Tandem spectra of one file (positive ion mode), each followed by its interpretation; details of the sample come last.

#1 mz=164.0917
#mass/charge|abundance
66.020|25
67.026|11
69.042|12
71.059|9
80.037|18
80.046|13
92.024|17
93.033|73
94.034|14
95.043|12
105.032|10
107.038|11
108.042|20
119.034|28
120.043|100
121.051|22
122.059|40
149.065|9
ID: Tentatively 6-dimethylaminopurine, CN(C)c1ncnc2nc[nH]c12 (C7H9N5, [M+H]+). Class: Imidazopyrimidines. RT 0.6 min.
Peaks:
- 71.059 C3H7N2+ (loss of C4H3N3)
- 92.024 C4H2N3+ (loss of C3H8N2)
- 119.034 C5H3N4+ (loss of C2H7N)
- 121.051 C5H5N4+ (loss of C2H5N)
Possible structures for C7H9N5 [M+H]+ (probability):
- 6-dimethylaminopurine, CN(C)c1ncnc2nc[nH]c12 (0.58)
- something else (0.42)

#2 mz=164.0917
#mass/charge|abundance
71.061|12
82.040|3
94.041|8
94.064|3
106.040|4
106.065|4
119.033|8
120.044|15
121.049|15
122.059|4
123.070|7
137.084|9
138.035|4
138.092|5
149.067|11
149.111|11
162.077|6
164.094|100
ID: Tentatively 6-dimethylaminopurine, CN(C)c1ncnc2nc[nH]c12 (C7H9N5, [M+H]+). RT 0.6 min.

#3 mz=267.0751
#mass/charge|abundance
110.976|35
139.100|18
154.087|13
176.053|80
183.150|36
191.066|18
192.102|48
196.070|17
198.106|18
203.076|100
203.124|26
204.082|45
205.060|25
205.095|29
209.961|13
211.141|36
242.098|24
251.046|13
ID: Ion formula probably C10H16N2NaO3S+. This scan alone may not settle the call. RT 0.4 min.

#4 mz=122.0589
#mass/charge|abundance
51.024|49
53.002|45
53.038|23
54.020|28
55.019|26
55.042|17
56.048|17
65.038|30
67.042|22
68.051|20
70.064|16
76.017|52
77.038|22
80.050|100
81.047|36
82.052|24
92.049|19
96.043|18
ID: C7H8NO+; most likely C7H7NO as [M+H]+. No structure assigned. RT 0.5 min.
Peaks:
- 51.024 C4H3+ (loss of C3H5NO)
- 53.002 C3HO+ (loss of C4H7N)
- 53.038 C4H5+ (loss of C3H3NO)
- 55.019 C3H3O+ (loss of C4H5N)
- 56.048 C3H6N+ (loss of C4H2O)
- 65.038 C5H5+ (loss of C2H3NO)
- 77.038 C6H5+ (loss of CH3NO)
- 80.050 C5H6N+ (loss of C2H2O)
- 92.049 C6H6N+ (loss of CH2O)
- 96.043 C5H6NO+ (loss of C2H2)
Possible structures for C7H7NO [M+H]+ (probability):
- 3-acetylpyridine, CC(=O)c1cccnc1 (0.25)
- 2-Acetylpyridine, CC(=O)c1ccccn1 (0.15)
- 2-methylidene-3H-pyrrolo[2,1-b][1,3]oxazole, C=C1Cn2cccc2O1 (0.03)
- something else (0.57)

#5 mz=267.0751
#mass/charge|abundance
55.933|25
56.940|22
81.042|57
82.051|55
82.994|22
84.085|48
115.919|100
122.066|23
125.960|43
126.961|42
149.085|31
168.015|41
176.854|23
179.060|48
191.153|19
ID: Ion formula probably C10H16N2NaO3S+. This scan alone may not settle the call. Much of the strong signal is not assigned to this ion. RT 0.4 min.

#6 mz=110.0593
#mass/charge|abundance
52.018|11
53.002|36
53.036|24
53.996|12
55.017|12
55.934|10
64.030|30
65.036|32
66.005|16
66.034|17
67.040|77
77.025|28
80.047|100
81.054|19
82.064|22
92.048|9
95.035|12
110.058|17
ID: C6H8NO+; most likely C6H7NO as [M+H]+. No structure assigned. Class: Pyridines and derivatives. RT 0.4 min.
Peaks:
- 52.018 C3H2N+ (loss of C3H6O)
- 53.002 C3HO+ (loss of C3H7N)
- 55.017 C3H3O+ (loss of C3H5N)
- 66.034 C4H4N+ (loss of C2H4O)
- 82.064 C5H8N+ (loss of CO)
- 92.048 C6H6N+ (loss of H2O)
- 110.058 C6H8NO+ precursor
Possible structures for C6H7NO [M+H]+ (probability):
- 6-Methyl-3-hydroxypyridine, Cc1ccc(O)cn1 (0.34)
- something else (0.66)

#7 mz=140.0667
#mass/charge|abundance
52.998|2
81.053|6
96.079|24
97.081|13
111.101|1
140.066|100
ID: Ion formula probably C5H11NNaO2+. This scan alone may not settle the call. RT 0.3 min.
Peaks:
- 52.998 CH2NaO+ (loss of C4H9NO)
- 96.079 C4H11NNa+ (loss of CO2)
- 140.066 C5H11NNaO2+ precursor

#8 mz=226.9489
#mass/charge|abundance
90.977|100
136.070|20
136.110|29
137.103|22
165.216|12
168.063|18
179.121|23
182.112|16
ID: Likely salt cluster ion: C3HO4F3Na3+. This scan alone may not settle the call. RT 0.3 min.

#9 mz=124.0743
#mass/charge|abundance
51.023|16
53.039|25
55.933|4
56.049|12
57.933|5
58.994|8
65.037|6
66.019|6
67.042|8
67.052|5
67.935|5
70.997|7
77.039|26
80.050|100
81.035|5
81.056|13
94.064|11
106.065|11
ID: C7H10NO+; most likely C7H9NO as [M+H]+. No structure assigned. This scan alone may not settle the call. RT 0.6 min.
Peaks:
- 51.023 C4H3+ (loss of C3H7NO)
- 53.039 C4H5+ (loss of C3H5NO)
- 56.049 C3H6N+ (loss of C4H4O)
- 65.037 C5H5+ (loss of C2H5NO)
- 77.039 C6H5+ (loss of CH5NO)
- 80.050 C5H6N+ (loss of C2H4O)
- 81.035 C5H5O+ (loss of C2H5N)
- 94.064 C6H8N+ (loss of CH2O)
- 106.065 C7H8N+ (loss of H2O)
Possible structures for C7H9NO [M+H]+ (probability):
- 3,5-dimethyl-3H-pyridin-4-one, CC1=CN=CC(C)C1=O (0.15)
- 2,3-dimethyl-3H-pyridin-4-one, CC1=NC=CC(=O)C1C (0.11)
- 2,4-dimethyl-2H-pyridin-3-one, CC1=CC=NC(C)C1=O (0.10)
- something else (0.64)

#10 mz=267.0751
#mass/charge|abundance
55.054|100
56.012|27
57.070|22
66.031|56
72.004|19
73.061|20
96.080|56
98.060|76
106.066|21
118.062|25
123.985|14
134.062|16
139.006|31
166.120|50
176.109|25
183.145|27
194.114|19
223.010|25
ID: Ion formula probably C10H16N2NaO3S+. This scan alone may not settle the call. RT 0.5 min.
Peaks:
- 55.054 C4H7+
- 57.070 C4H9+
- 66.031 C2H5NNa+
- 96.080 C6H10N+
- 98.060 C5H8NO+
- 106.066 C7H8N+
- 118.062 C6H9NNa+
- 134.062 C5H12NOS+
Possible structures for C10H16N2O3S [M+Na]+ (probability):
- Cyclo(L-Pro-OMet), C[S+]([O-])CCC1NC(=O)C2CCCN2C1=O (0.26)
- something else (0.74)

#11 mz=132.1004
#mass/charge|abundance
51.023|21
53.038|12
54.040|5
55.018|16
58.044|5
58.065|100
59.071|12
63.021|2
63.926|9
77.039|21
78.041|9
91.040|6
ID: C6H14NO2+; most likely C6H13NO2 as [M+H]+. No structure assigned. RT 0.3 min.
Peaks:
- 51.023 C4H3+ (loss of C2H11NO2)
- 53.038 C4H5+ (loss of C2H9NO2)
- 55.018 C3H3O+ (loss of C3H11NO)
- 58.065 C3H8N+ (loss of C3H6O2)
Possible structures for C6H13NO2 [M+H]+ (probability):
- Alanine betaine, CC(C(=O)[O-])[N+](C)(C)C (0.10)
- something else (0.90)

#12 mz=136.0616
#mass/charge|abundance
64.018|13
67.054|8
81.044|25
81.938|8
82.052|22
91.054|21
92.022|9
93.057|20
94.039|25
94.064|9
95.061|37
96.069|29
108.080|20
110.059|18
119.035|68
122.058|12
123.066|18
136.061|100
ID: Ion formula probably C5H6N5+. RT 0.5 min.

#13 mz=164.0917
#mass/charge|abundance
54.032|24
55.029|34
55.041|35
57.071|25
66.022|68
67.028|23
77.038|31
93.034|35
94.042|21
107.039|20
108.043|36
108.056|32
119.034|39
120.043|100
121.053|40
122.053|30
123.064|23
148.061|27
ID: Likely 6-dimethylaminopurine, CN(C)c1ncnc2nc[nH]c12 (C7H9N5, [M+H]+). RT 0.6 min.
Peaks:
- 55.029 C2H3N2+
- 108.056 C5H6N3+ (loss of C2H4N2)
- 119.034 C5H3N4+ (loss of C2H7N)
- 148.061 C6H6N5+ (loss of CH4)
Possible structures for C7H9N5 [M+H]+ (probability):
- 6-dimethylaminopurine, CN(C)c1ncnc2nc[nH]c12 (0.88)
- something else (0.12)

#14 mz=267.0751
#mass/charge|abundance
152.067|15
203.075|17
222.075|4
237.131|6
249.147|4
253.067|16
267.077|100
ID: Ion formula probably C10H16N2NaO3S+. This scan alone may not settle the call. RT 0.4 min.

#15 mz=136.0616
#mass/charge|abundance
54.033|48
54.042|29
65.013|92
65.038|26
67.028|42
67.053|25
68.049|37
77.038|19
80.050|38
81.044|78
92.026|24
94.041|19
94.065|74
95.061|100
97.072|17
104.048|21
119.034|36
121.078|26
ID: The ion is C5H6N5+. RT 0.5 min.

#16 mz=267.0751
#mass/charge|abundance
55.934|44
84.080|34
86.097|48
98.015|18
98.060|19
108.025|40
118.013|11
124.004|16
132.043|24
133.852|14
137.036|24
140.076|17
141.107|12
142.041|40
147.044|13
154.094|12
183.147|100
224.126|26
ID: Ion formula probably C10H16N2NaO3S+. This scan alone may not settle the call. RT 0.4 min.
Peaks:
- 84.080 C5H10N+
- 86.097 C5H12N+
- 98.060 C5H8NO+
- 132.043 C8H6NO+
- 147.044 C9H7O2+
Possible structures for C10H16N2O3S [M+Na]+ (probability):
- Cyclo(L-Pro-OMet), C[S+]([O-])CCC1NC(=O)C2CCCN2C1=O (0.26)
- something else (0.74)

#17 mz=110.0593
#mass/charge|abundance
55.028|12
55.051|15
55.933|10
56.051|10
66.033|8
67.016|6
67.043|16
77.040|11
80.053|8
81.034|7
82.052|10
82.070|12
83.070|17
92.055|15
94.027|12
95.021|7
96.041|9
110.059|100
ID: C6H8NO+; most likely C6H7NO as [M+H]+. No structure assigned. RT 0.5 min.

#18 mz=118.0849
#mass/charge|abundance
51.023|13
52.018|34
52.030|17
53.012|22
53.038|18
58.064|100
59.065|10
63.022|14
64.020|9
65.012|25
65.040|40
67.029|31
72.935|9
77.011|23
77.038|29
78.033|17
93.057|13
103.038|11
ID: Ion formula probably C5H12NO2+. RT 0.4 min.
Peaks:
- 51.023 C4H3+ (loss of CH9NO2)
- 52.018 C3H2N+ (loss of C2H10O2)
- 53.038 C4H5+ (loss of CH7NO2)
- 58.064 C3H8N+ (loss of C2H4O2)
- 65.040 C5H5+ (loss of 2 H2O + NH3)

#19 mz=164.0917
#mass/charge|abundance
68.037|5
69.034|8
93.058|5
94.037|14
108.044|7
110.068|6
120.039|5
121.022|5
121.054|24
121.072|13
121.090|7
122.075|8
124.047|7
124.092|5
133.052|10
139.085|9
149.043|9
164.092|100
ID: Ion formula probably C7H10N5+. RT 0.4 min.

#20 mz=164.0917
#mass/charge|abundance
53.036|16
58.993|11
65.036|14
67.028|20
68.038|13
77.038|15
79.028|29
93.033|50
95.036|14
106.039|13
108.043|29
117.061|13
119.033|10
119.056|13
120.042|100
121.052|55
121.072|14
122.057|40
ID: Tentatively 6-dimethylaminopurine, CN(C)c1ncnc2nc[nH]c12 (C7H9N5, [M+H]+). Class: Imidazopyrimidines. RT 0.5 min.
Peaks:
- 67.028 C3H3N2+ (loss of C4H7N3)
- 79.028 C4H3N2+ (loss of C3H7N3)
- 106.039 C5H4N3+ (loss of C2H6N2)
- 119.033 C5H3N4+ (loss of C2H7N)
- 121.052 C5H5N4+ (loss of C2H5N)
Possible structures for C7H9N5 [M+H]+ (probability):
- 6-dimethylaminopurine, CN(C)c1ncnc2nc[nH]c12 (0.58)
- something else (0.42)

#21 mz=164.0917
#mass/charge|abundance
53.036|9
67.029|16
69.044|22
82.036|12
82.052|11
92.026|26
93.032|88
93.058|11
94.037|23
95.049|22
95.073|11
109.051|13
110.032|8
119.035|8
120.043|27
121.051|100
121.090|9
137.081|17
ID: Likely 6-dimethylaminopurine, CN(C)c1ncnc2nc[nH]c12 (C7H9N5, [M+H]+). RT 0.4 min.
Peaks:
- 67.029 C3H3N2+ (loss of C4H7N3)
- 69.044 C3H5N2+ (loss of C4H5N3)
- 109.051 C4H5N4+ (loss of C3H5N)
- 119.035 C5H3N4+ (loss of C2H7N)
- 121.051 C5H5N4+ (loss of C2H5N)
- 137.081 C6H9N4+ (loss of HCN)
Possible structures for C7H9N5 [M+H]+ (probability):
- 6-dimethylaminopurine, CN(C)c1ncnc2nc[nH]c12 (0.78)
- something else (0.22)

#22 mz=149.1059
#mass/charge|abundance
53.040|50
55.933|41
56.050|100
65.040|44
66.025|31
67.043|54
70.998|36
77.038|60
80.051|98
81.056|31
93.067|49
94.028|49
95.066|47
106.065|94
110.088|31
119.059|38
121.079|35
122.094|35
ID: Ion formula probably C9H13N2+. Much of the strong signal is not assigned to this ion. RT 0.6 min.

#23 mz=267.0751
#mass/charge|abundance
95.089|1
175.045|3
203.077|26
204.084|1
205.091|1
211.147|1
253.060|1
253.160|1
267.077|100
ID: Ion formula probably C10H16N2NaO3S+. This scan alone may not settle the call. RT 0.4 min.
Peaks:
- 203.077 C9H12N2NaO2+ (loss of CH4OS)
- 267.077 C10H16N2NaO3S+ precursor
Possible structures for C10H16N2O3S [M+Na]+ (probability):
- Cyclo(L-Pro-OMet), C[S+]([O-])CCC1NC(=O)C2CCCN2C1=O (0.26)
- something else (0.74)

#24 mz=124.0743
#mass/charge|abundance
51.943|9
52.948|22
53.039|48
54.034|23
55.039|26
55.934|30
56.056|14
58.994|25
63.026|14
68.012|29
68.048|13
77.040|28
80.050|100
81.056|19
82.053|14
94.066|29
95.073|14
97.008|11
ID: C7H10NO+; most likely C7H9NO as [M+H]+. No structure assigned. RT 0.6 min.
Peaks:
- 53.039 C4H5+ (loss of C3H5NO)
- 54.034 C3H4N+ (loss of C4H6O)
- 68.012 C3H2NO+ (loss of C4H8)
- 68.048 C4H6N+ (loss of C3H4O)
- 77.040 C6H5+ (loss of CH5NO)
- 80.050 C5H6N+ (loss of C2H4O)
- 94.066 C6H8N+ (loss of CH2O)
Possible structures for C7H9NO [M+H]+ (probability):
- 4-amino-2-methylphenol, Cc1cc(N)ccc1O (0.14)
- something else (0.86)

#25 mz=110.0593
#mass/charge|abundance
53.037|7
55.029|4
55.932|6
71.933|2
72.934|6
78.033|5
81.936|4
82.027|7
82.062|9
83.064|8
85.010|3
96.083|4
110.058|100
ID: C6H8NO+; most likely C6H7NO as [M+H]+. No structure assigned. RT 0.5 min.

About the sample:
Organism or sample type: Antarctic bacteria
Instrument: Agilent QTOF
Study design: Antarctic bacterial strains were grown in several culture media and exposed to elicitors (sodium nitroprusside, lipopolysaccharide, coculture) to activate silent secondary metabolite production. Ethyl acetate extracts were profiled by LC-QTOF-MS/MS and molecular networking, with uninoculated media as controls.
Treatment: untreated control
Medium: ISP2
Data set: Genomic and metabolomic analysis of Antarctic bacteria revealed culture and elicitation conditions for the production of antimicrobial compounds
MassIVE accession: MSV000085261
